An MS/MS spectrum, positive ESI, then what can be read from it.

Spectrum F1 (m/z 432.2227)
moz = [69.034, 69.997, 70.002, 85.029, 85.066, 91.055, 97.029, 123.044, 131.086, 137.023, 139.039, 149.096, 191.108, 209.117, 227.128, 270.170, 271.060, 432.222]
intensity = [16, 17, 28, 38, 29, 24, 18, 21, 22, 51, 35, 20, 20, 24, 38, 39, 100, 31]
Precursor loses C6H10O5 to 270.170. Low-mass fragments fit 149.096 C10H13O+, 139.039 C7H7O3+, 131.086 C10H11+, 123.044 C7H7O2+, 97.029 C5H5O2+. Collision energy 27.5.

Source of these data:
Organism listed for the study: Cheniella glauca
Instrument: Q Exactive
Project: Reference metabolome of Cheniella glauca, several tissues, redundant spectra removed
